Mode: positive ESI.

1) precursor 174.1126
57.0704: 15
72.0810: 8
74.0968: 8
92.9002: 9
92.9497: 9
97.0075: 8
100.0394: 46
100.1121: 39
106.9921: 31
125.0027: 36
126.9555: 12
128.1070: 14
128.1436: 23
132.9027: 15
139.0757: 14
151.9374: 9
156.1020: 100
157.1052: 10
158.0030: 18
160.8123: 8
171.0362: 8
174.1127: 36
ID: Likely formula C8H15NO3 ([M+H]+, ion C8H16NO3+). Retention time: 1.9 min.
Assigned peaks: 57.0704 = C4H9+; 72.0810 = C4H10N+; 74.0968 = C4H12N+; 100.0394 = C4H6NO2+; 100.1121 = C6H14N+; 128.1070 = C7H14NO+; 139.0757 = C8H11O2+; 156.1020 = C8H14NO2+; 174.1127 = precursor

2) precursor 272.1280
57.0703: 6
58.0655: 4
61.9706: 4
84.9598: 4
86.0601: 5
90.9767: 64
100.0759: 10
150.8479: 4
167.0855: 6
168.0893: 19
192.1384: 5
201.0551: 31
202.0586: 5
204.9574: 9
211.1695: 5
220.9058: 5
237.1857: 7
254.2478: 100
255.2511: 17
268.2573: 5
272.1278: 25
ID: Ion formula C16H18NO3+; adduct and structure open. This scan alone may not settle the call. Much of the strong signal is not assigned to this ion. Retention time: 4.4 min.

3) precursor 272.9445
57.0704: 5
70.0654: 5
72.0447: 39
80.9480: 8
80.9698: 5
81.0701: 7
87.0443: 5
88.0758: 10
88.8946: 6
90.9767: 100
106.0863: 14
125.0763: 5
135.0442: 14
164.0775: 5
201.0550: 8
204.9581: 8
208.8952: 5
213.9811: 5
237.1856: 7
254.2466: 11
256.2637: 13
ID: Small ions: 72.0447 C3H6NO+, 57.0704 C4H9+. No formula scored well. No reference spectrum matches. Retention time: 4.5 min.

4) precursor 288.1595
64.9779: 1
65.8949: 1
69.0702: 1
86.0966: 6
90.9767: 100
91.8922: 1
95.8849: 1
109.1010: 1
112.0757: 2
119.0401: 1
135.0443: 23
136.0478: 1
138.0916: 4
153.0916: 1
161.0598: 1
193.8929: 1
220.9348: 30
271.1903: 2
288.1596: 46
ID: Ion formula C17H22NO3+; adduct and structure open. Much of the strong signal is not assigned to this ion. Retention time: 4.6 min.

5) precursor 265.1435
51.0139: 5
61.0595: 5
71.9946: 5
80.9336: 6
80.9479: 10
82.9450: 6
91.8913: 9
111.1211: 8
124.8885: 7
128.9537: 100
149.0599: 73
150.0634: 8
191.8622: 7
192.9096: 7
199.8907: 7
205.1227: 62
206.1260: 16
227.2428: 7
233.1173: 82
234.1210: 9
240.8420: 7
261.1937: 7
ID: Ion formula C15H21O4+; adduct and structure open. This scan alone may not settle the call. Retention time: 4.8 min.
Assigned peaks: 149.0599 = C9H9O2+; 205.1227 = C13H17O2+; 233.1173 = C14H17O3+

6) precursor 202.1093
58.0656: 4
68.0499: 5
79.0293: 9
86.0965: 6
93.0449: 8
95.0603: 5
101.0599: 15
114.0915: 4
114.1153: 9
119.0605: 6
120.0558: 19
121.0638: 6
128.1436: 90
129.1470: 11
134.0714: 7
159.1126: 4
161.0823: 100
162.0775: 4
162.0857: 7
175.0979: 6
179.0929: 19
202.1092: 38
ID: Ion formula C10H12N5+; adduct and structure open. Retention time: 8.2 min.

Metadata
Source: Homo sapiens
MS platform: Q Exactive
Material: serum
Dataset: U19 T1000 Serum Untargeted Metabolomics
MassIVE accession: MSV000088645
